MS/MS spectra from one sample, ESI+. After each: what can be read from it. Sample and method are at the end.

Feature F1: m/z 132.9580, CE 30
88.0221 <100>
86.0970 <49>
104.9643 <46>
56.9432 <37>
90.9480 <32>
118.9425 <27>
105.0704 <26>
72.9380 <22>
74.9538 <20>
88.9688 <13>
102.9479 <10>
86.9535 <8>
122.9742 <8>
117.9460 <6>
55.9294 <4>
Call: Reads as inorganic or metal-containing ion. The spectrum may be mixed. tR 262 s.

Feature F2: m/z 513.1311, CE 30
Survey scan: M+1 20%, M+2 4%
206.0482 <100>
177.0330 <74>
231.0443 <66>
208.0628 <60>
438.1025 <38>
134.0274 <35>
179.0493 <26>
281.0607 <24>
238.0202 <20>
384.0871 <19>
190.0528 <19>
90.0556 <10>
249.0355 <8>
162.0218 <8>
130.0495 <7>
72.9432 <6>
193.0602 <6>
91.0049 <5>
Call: Mass differences fit C2H5NO2 to 438.1025. Small ions: 90.0556 C3H8NO2+. tR 266 s.

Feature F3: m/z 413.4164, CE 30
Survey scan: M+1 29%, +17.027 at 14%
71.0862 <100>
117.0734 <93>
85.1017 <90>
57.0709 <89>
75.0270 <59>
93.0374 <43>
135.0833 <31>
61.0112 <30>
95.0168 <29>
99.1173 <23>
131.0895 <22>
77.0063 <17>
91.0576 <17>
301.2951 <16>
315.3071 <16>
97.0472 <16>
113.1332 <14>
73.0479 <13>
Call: Small ions: 113.1332 C8H17+, 99.1173 C7H15+, 85.1017 C6H13+, 71.0862 C5H11+. tR 265 s.

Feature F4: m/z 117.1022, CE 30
72.0452 <100> = C3H6NO+ (C2H7N lost)
84.9604 <91>
70.0662 <58> = C4H8N+ (CH5NO lost)
88.0762 <40> = C4H10NO+ (CH3N lost)
84.0454 <17>
56.0506 <7> = C3H6N+ (C2H7NO lost)
71.0499 <7> = C4H7O+ (CH6N2 lost)
117.1026 <6> = precursor
89.0796 <5>
99.0443 <5>
54.0788 <4>
Call: Likely formula C5H12N2O ([M+H]+, ion C5H13N2O+). A better scan would help confirm this. The spectrum may be mixed. tR 259 s.
Structure candidates for C5H12N2O [M+H]+, most likely first: 0.48 Tetramethylurea, CN(C)C(=O)N(C)C; 0.03 3-amino-N,N-dimethylpropanamide, CN(C)C(=O)CCN; 0.49 none of these

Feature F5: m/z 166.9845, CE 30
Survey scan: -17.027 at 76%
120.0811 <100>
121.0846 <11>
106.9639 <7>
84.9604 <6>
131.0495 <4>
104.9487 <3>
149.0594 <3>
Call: Reads as inorganic or metal-containing ion. tR 258 s.

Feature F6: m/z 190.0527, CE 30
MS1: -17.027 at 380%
118.0322 <100> = C4H8NOS+ (C3H4O2 lost)
90.0377 <43> = C3H8NS+
100.1129 <17>
128.9510 <14>
190.0526 <14> = precursor
57.0708 <12> = C4H9+
59.0502 <8> = C3H7O+
155.0711 <7>
127.0758 <7> = C7H11O2+ (HNOS lost)
95.0168 <6> = C2H7O2S+ (C5H5NO lost)
93.0375 <6> = C3H9OS+ (C4H3NO2 lost)
128.0707 <5> = C6H10NO2+ (CH2OS lost)
173.0811 <5>
135.0848 <5>
146.9622 <5>
77.0063 <4> = C2H5OS+
56.0502 <4>
73.0656 <4>
Call: Ion formula probably C7H12NO3S+. tR 251 s.
Structure candidates for C7H11NO3S [M+H]+, most likely first: 0.12 CC(O)C(=O)NC1CCSC1=O (in silico); 0.88 none of these

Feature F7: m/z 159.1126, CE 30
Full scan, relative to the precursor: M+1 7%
72.0452 <100> = C3H6NO+ (C4H9NO lost)
114.0554 <47> = C5H8NO2+ (C2H7N lost)
159.1120 <30> = precursor
113.0604 <4>
70.0295 <3>
144.9984 <3>
100.0762 <3>
72.9380 <2>
130.9819 <2>
Call: [M+H]+ of C7H14N2O2; a weak lead is N,N-dimethylmorpholine-4-carboxamide, CN(C)C(=O)N1CCOCC1 or something close to it. tR 255 s.
Structure candidates for C7H14N2O2 [M+H]+, most likely first: 0.40 N,N-dimethylmorpholine-4-carboxamide, CN(C)C(=O)N1CCOCC1; 0.60 none of these

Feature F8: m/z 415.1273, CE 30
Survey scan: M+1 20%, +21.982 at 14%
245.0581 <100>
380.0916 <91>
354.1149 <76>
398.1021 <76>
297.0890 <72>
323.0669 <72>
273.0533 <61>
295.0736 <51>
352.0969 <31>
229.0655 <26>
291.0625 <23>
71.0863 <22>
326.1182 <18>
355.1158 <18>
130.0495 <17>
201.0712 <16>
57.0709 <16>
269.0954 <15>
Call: Mass differences fit NH3 to 398.1021, H2O + NH3 to 380.0916. Small ions: 71.0863 C5H11+. tR 258 s.

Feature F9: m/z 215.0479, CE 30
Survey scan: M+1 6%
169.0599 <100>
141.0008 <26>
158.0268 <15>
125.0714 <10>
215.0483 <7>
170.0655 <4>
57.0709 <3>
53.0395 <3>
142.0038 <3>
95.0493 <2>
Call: The ion is C8H11N2O3S+. tR 252 s.

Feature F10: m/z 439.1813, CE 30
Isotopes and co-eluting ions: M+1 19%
182.0819 <100> = C9H12NO3+
212.1026 <87>
136.0758 <63> = C8H10NO+
240.0986 <56> = C10H14N3O4+
165.0542 <45> = C7H7N3O2+•
84.0452 <35> = C4H6NO+
421.1710 <33>
195.0777 <32> = C9H11N2O3+
213.0877 <31> = C9H13N2O4+
230.1147 <25> = C9H16N3O4+
293.1114 <22>
241.0824 <22> = C10H13N2O5+
258.1094 <21> = C10H16N3O5+
83.0608 <18> = C4H7N2+
101.0719 <15> = C4H9N2O+
129.0662 <15> = C5H9N2O2+
247.1085 <12> = C13H15N2O3+
167.0822 <12> = C8H11N2O2+
Call: [M+H]+ of C19H26N4O8; a weak lead is Gln-Glu-Tyr, NC(=O)CCC(N)C(=O)NC(CCC(=O)O)C(=O)NC(Cc1ccc(O)cc1)C(=O)O or something close to it. tR 256 s.
Structure candidates for C19H26N4O8 [M+H]+, most likely first: 0.41 Gln-Glu-Tyr, NC(=O)CCC(N)C(=O)NC(CCC(=O)O)C(=O)NC(Cc1ccc(O)cc1)C(=O)O; 0.15 Glu-Gln-Tyr, NC(=O)CCC(NC(=O)C(N)CCC(=O)O)C(=O)NC(Cc1ccc(O)cc1)C(=O)O; 0.44 none of these

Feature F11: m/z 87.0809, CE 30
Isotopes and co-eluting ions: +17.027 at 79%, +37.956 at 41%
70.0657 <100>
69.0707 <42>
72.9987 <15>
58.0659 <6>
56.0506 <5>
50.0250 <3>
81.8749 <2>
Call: Mass differences fit H2O to 69.0707. Small ions: 69.0707 C5H9+, 58.0659 C3H8N+. tR 250 s.

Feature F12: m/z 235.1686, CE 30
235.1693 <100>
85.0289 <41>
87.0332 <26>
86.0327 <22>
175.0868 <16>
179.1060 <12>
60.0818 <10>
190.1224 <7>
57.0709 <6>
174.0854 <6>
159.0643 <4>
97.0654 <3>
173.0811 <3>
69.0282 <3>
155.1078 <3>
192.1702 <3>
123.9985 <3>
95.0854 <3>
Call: Ion formula probably C15H23O2+. tR 257 s.

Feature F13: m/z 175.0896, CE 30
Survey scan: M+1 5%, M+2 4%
88.0222 <100> = C3H6NS+ (C4H9NO lost)
130.0326 <87> = C5H8NOS+ (C2H7N lost)
175.0898 <13> = precursor
114.9571 <6>
117.9799 <5>
161.0089 <4>
115.9641 <3>
86.0066 <2>
116.9720 <2>
131.0356 <2>
Call: Likely formula C7H14N2OS ([M+H]+, ion C7H15N2OS+). tR 258 s.
Structure candidates for C7H14N2OS [M+H]+, most likely first: 0.37 N,N-dimethylmorpholine-4-carbothioamide, CN(C)C(=S)N1CCOCC1; 0.63 none of these

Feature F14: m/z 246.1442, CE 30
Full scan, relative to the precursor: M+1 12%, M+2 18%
212.0914 <100>
166.0870 <89> = C9H12NO2+ (CH8N2O2 lost)
187.1078 <68> = C8H15N2O3+ (C2H5NO lost)
87.0558 <45> = C3H7N2O+
142.0323 <36>
141.1023 <29> = C7H13N2O+
86.0969 <24> = C5H12N+
200.1388 <24>
132.1019 <17> = C6H14NO2+
183.1119 <16>
229.1177 <16>
211.1076 <10> = C10H15N2O3+ (H2O + NH3 lost)
169.0974 <9> = C8H13N2O2+ (C2H7NO2 lost)
170.0272 <8>
155.1187 <6> = C8H15N2O+ (C2H5NO3 lost)
69.0707 <6> = C5H9+
143.0362 <5>
110.0237 <4>
Call: Likely formula C10H19N3O4 ([M+H]+, ion C10H20N3O4+). Class: Carboxylic acids and derivatives. tR 253 s.
Structure candidates for C10H19N3O4 [M+H]+, most likely first: 0.18 Asparaginyl-Isoleucine, CCC(C)C(NC(=O)C(N)CC(N)=O)C(=O)O; 0.04 Asn-Leu, CC(C)CC(NC(=O)C(N)CC(N)=O)C(=O)O; 0.78 none of these

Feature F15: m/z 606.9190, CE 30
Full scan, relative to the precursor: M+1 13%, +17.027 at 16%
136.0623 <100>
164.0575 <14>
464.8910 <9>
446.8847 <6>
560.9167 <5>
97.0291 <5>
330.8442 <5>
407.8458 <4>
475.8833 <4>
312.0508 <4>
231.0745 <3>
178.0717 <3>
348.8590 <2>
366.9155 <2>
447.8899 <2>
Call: Small ions: 164.0575 C6H6N5O+, 136.0623 C5H6N5+, 97.0291 C5H5O2+. Possible markers: 136.0623 (protonated adenine). tR 250 s.

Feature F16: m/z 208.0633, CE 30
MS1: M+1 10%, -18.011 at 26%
118.0321 <100> = C4H8NOS+ (C3H6O3 lost)
90.0377 <67> = C3H8NS+
136.0425 <24> = C4H10NO2S+ (C3H4O2 lost)
128.0705 <11> = C6H10NO2+ (CH4O2S lost)
149.0590 <10>
56.0502 <8> = C3H6N+
162.0579 <6> = C6H12NO2S+ (CH2O2 lost)
190.0528 <5>
73.0118 <4> = C3H5S+
174.0767 <4> = C7H12NO4+ (H2S lost)
58.0659 <3>
Call: [M+H]+ of C7H13NO4S; best candidate, uncertain: N-lactoylhomocysteine, CC(O)C(=O)NC(CCS)C(=O)O. Class: Carboxylic acids and derivatives. tR 250 s.
Structure candidates for C7H13NO4S [M+H]+, most likely first: 0.52 N-lactoylhomocysteine, CC(O)C(=O)NC(CCS)C(=O)O; 0.48 none of these

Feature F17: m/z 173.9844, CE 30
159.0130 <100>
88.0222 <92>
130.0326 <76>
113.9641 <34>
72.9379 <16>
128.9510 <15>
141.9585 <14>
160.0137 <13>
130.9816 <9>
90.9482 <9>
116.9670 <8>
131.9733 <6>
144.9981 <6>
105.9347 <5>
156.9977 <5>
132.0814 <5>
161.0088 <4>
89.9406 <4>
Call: Reads as inorganic or metal-containing ion. tR 261 s.

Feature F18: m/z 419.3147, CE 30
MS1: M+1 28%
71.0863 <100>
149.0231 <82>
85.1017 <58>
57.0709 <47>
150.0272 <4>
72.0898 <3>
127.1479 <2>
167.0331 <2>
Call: Small ions: 85.1017 C6H13+, 71.0863 C5H11+. tR 264 s.

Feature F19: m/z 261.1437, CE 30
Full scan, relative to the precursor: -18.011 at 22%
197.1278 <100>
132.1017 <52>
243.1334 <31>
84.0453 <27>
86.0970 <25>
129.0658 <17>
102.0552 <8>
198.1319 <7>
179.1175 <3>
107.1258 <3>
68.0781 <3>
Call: Likely formula C11H20N2O5 ([M+H]+, ion C11H21N2O5+). tR 254 s.

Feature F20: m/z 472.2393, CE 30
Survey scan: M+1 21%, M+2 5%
129.1024 <100> = C6H13N2O+
226.1183 <46>
244.1290 <26>
84.0814 <10> = C5H10N+
346.0396 <9>
114.0553 <7> = C5H8NO2+
472.2416 <5> = precursor
209.0915 <5>
339.1655 <4>
116.0710 <4>
375.1851 <4>
184.1078 <3>
88.0402 <3>
130.1058 <3>
357.1812 <2>
297.1568 <2>
419.6987 <2>
426.0074 <2>
Call: [M+H]+ of C20H33N5O8; a weak lead is CC(=O)NC(C)C(=O)NC(CC(=O)O)C(=O)NC(CCCCN)C(=O)N1CCCC1C(=O)O or something close to it. Class: Carboxylic acids and derivatives. tR 248 s.
Structure candidates for C20H33N5O8 [M+H]+, most likely first: 0.54 CC(=O)NC(C)C(=O)NC(CC(=O)O)C(=O)NC(CCCCN)C(=O)N1CCCC1C(=O)O; 0.46 none of these

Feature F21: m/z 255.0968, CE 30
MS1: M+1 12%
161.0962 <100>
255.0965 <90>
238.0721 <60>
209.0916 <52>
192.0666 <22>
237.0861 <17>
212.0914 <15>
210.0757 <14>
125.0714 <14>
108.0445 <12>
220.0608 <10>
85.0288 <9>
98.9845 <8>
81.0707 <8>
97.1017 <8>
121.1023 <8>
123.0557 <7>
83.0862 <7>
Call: Mass differences fit NH3 to 238.0721, HNCO to 212.0914, CH3NO to 210.0757, CH2O2 to 209.0916. Small ions: 125.0714 C6H9N2O+, 123.0557 C6H7N2O+, 108.0445 C6H6NO+, 97.1017 C7H13+, 85.0288 C4H5O2+, 83.0862 C6H11+, 81.0707 C6H9+. tR 248 s.

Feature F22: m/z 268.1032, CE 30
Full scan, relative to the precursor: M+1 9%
136.0622 <100> = C5H6N5+
268.1045 <7> = precursor
95.0863 <7> = C7H11+
57.0709 <4>
109.1014 <4>
81.0707 <3>
97.1017 <3>
83.0862 <2>
Call: Likely Adenosine, Nc1ncnc2c1ncn2C1OC(CO)C(O)C1O or a close isomer (C10H13N5O4, [M+H]+). Class: Purine nucleosides. tR 262 s.
Structure candidates for C10H13N5O4 [M+H]+, most likely first: 0.40 Adenosine, Nc1ncnc2c1ncn2C1OC(CO)C(O)C1O; 0.60 none of these

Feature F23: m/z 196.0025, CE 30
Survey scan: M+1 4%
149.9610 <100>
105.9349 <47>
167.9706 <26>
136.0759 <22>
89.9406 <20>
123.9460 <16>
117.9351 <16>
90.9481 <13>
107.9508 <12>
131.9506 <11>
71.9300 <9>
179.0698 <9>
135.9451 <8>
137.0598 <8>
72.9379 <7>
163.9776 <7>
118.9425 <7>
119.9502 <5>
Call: Reads as inorganic or metal-containing ion. tR 264 s.

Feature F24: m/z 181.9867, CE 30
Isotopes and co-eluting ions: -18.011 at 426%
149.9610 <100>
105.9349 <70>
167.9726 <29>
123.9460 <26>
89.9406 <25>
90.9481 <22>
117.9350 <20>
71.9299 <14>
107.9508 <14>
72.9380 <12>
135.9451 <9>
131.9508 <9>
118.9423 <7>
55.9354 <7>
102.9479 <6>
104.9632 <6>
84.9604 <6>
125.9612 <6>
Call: Reads as inorganic or metal-containing ion. tR 256 s.

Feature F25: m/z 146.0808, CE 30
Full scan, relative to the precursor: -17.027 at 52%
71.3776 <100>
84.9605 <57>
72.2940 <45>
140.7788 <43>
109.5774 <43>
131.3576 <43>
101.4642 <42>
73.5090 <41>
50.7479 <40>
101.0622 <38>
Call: The ion is C6H12NO3+. A better scan would help confirm this. Much of the strong signal is not assigned to this ion. tR 254 s.

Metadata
Source: Homo sapiens
Instrument: Agilent 6545 QTOF
Preparation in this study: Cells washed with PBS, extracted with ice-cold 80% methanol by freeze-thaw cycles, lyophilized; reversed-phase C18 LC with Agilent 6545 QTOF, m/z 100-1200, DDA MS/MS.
Genotype: control (empty vector)
Strain: MDA-MB-231
Extract: 80% methanol
Material: breast cancer cells
Sample: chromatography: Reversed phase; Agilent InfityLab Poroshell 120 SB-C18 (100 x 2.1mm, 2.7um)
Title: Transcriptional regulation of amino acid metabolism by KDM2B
